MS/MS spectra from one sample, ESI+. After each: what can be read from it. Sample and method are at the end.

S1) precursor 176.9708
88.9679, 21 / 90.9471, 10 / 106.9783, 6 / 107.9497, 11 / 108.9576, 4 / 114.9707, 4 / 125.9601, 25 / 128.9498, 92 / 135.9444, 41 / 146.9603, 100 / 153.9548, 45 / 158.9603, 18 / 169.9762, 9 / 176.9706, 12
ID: Likely inorganic or metal-containing ion. tR 110 s.

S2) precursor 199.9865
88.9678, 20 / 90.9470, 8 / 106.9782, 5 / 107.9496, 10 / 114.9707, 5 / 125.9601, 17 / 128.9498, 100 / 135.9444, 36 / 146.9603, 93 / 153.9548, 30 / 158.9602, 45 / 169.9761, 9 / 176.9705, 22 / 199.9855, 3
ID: Likely inorganic or metal-containing ion. tR 148 s.

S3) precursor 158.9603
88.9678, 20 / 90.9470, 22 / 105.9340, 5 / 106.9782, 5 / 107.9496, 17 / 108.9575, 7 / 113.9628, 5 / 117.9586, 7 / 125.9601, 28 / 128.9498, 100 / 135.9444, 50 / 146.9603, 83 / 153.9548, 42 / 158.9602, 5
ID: Likely inorganic or metal-containing ion. tR 122 s.

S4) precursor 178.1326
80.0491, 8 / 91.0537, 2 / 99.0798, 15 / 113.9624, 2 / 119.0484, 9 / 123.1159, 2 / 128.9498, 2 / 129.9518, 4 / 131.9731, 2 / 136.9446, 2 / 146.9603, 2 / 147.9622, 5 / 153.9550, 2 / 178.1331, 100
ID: Low-mass fragments fit 123.1159 C9H15+, 99.0798 C6H11O+, 91.0537 C7H7+, 80.0491 C5H6N+. tR 107 s.

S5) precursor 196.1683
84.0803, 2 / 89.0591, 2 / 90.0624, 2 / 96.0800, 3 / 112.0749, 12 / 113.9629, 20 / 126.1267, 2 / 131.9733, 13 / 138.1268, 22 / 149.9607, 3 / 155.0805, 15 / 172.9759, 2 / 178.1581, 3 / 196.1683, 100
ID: Ion formula probably C12H22NO+. tR 117 s.

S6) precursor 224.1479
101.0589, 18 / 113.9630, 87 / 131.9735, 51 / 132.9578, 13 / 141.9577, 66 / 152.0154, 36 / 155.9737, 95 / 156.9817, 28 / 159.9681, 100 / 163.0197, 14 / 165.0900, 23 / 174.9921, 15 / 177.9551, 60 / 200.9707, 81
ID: Unknown. tR 102 s.

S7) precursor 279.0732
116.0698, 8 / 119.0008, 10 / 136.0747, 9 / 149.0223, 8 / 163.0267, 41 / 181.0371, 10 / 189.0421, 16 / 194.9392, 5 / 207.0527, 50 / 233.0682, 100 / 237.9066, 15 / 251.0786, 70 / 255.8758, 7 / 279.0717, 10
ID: Likely metal adduct ion. tR 82 s.

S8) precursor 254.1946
87.0435, 14 "C4H7O2+" / 89.0592, 64 "C4H9O2+" / 103.0379, 6 "C4H7O3+" / 103.0748, 9 "C5H11O2+" / 107.0698, 5 "C4H11O3+" / 131.0692, 8 "C6H11O3+" / 133.0850, 54 "C6H13O3+" / 147.1001, 6 / 151.0955, 39 "C6H15O4+" / 166.9676, 6 / 184.9770, 4 / 191.1270, 5 "C9H19O4+ (C2H9NO lost)" / 209.1370, 100 "C9H21O5+ (C2H7N lost)" / 213.1104, 7
ID: C11H28NO5+; most likely C11H24O5 as [M+NH4]+. No structure assigned. Class: Organooxygen compounds. tR 138 s.

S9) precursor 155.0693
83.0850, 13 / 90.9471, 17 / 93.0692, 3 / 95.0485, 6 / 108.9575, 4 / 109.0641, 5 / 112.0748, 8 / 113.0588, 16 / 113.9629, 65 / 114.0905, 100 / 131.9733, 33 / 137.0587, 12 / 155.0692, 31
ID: Ion formula probably C8H11O3+. tR 137 s.

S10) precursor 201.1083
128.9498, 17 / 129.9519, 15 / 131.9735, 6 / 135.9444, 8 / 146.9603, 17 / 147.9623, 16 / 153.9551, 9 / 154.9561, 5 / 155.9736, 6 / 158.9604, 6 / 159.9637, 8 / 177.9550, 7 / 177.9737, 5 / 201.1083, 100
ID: Unknown. tR 144 s.

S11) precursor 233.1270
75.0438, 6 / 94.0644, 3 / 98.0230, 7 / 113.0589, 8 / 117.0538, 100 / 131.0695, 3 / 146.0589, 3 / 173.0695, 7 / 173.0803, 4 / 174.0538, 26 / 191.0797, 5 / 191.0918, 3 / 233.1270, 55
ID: Mass differences fit C3H9N to 174.0538. Low-mass fragments fit 173.0695 C10H9N2O+, 113.0589 C6H9O2+, 98.0230 C4H4NO2+, 75.0438 C3H7O2+. tR 146 s.

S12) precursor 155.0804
90.9471, 9 / 112.0749, 100 "C6H10NO+ (HNCO lost)" / 113.9629, 32 / 131.9733, 18 / 155.0804, 28 "precursor"
ID: Ion formula probably C7H11N2O2+. tR 97 s.

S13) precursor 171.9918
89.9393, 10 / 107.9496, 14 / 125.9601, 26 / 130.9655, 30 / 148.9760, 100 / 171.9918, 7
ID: Likely inorganic or metal-containing ion. tR 133 s.

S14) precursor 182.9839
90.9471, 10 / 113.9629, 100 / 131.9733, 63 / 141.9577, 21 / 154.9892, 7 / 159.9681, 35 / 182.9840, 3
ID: Likely inorganic or metal-containing ion. tR 112 s.

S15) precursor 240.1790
89.0592, 40 "C4H9O2+" / 103.0383, 5 "C4H7O3+" / 107.0696, 5 "C4H11O3+ (*OCCOCCO)" / 133.0850, 25 / 136.9036, 5 / 151.0956, 5 "C6H15O4+ (*OCCOCCOCCO)" / 177.1112, 6 "C8H17O4+ (C2H9NO lost)" / 195.1214, 100 "C8H19O5+ (C2H7N lost)" / 216.9138, 6
ID: Likely 3,6,9,12-Tetraoxatetradecan-1-ol, CCOCCOCCOCCOCCO (C10H22O5, [M+NH4]+). Class: Organooxygen compounds. tR 109 s.
Ranked candidates for C10H22O5 [M+NH4]+: 72% 3,6,9,12-Tetraoxatetradecan-1-ol, CCOCCOCCOCCOCCO | 28% none of these

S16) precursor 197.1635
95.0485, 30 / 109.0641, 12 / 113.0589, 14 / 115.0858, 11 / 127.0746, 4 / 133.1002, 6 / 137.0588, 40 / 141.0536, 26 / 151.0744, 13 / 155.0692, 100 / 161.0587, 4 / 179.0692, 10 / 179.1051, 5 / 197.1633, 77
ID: Ion formula probably C11H21N2O+. A better scan would help confirm this. Much of the strong signal is not assigned to this ion. tR 127 s.

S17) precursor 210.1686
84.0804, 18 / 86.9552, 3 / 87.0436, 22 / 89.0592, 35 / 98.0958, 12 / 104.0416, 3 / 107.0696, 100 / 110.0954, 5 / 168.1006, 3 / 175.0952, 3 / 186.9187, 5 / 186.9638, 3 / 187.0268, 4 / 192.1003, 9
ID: Low-mass fragments fit 107.0696 C4H11O3+. tR 102 s.

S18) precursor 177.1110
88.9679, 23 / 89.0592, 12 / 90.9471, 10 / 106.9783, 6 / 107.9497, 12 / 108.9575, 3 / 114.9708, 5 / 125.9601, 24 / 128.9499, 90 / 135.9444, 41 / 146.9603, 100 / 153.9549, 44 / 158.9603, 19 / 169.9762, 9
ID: Likely inorganic or metal-containing ion. tR 88 s.

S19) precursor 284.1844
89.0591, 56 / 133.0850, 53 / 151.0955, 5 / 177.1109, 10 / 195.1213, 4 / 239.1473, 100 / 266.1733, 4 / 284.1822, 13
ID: Low-mass fragments fit 151.0955 C6H15O4+, 133.0850 C6H13O3+, 89.0591 C4H9O2+. tR 131 s.

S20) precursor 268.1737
89.0592, 4 "C4H9O2+" / 101.0591, 6 "C5H9O2+" / 113.0588, 7 "C6H9O2+" / 117.0538, 100 "C5H9O3+" / 152.9996, 4 / 159.0643, 4 / 173.0797, 9 "C8H13O4+ (C3H13NO2 lost)" / 186.9464, 8 / 191.0906, 7 "C8H15O5+ (C3H11NO lost)" / 195.1212, 6 "C8H19O5+ (C3H7NO lost)" / 206.0257, 53 / 223.0520, 5 / 233.1006, 37 / 250.1777, 6
ID: C11H26NO6+; most likely C11H22O6 as [M+NH4]+. No structure assigned. tR 147 s.

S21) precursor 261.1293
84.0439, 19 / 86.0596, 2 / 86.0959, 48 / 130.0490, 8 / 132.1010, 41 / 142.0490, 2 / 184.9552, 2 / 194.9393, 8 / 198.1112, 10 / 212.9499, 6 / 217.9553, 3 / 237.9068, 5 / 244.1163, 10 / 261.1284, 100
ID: No confident match or formula. tR 138 s.

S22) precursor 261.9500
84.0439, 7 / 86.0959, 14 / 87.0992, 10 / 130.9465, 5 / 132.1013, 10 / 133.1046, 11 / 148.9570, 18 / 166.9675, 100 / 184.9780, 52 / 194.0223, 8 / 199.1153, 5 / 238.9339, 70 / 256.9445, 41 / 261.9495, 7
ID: Likely inorganic or metal-containing ion. tR 139 s.

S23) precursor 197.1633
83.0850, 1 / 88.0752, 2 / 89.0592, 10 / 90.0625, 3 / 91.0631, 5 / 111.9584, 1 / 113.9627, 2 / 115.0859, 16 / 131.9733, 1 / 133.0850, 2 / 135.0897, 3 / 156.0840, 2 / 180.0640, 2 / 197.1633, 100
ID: Ion formula probably C11H21N2O+. A better scan would help confirm this. tR 96 s.

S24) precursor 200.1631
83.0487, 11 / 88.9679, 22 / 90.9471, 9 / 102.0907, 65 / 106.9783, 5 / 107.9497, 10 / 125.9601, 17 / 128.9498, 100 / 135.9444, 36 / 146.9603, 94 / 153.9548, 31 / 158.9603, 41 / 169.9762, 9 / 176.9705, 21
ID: Ion formula probably C11H22NO2+. The call may need more than this one scan. Much of the strong signal is not assigned to this ion. tR 123 s.

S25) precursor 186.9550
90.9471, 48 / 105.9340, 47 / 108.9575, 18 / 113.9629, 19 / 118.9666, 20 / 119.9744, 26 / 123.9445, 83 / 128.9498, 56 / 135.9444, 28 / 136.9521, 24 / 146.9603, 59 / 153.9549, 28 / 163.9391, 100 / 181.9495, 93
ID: Likely inorganic or metal-containing ion. tR 111 s.

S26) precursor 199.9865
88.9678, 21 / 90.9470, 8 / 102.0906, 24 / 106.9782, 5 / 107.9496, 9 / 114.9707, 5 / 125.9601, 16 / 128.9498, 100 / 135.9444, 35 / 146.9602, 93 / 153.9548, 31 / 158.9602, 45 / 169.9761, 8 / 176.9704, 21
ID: Likely inorganic or metal-containing ion. tR 111 s.

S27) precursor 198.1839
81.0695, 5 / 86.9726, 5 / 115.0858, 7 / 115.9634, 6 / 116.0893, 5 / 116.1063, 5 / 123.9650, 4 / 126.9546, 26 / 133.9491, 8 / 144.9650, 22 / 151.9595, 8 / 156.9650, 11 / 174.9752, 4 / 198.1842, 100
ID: C12H24NO+; most likely C12H23NO as [M+H]+. No structure assigned. tR 114 s.

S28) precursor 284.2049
87.0439, 6 "C4H7O2+" / 89.0592, 56 "C4H9O2+" / 103.0383, 9 "C4H7O3+" / 114.0906, 5 / 119.0601, 9 / 133.0850, 54 "C6H13O3+" / 148.0747, 44 / 177.1109, 9 / 195.0914, 7 / 203.0479, 5 / 212.1168, 24 / 239.1474, 100 "C10H23O6+ (C2H7N lost)" / 248.1627, 5 / 266.1740, 10
ID: Tentatively 3,6,9,12,15-Pentaoxaheptadecan-1-ol, CCOCCOCCOCCOCCOCCO (C12H26O6, [M+NH4]+). Class: Organooxygen compounds. tR 146 s.
Ranked candidates for C12H26O6 [M+NH4]+: 51% 3,6,9,12,15-Pentaoxaheptadecan-1-ol, CCOCCOCCOCCOCCOCCO | 49% none of these

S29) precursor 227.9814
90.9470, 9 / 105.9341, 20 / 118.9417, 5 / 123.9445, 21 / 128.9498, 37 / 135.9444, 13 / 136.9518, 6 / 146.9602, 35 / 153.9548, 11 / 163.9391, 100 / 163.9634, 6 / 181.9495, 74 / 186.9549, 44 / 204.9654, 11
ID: Likely inorganic or metal-containing ion. tR 105 s.

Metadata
Source given for the study: environmental samples
Instrument: Q Exactive
Study design: Non-targeted metabolomics of solid-phase extracted dissolved organic matter from seawater and sea spray aerosol produced in a marine aerosol reactor tank during induced phytoplankton blooms. Samples come from several bloom stages and blanks.
Preparation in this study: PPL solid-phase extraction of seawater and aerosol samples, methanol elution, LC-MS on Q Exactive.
Time: bloom 1
Extract: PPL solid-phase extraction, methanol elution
Data set: IIN - MART2018 Sea Spray Aerosol
Accession: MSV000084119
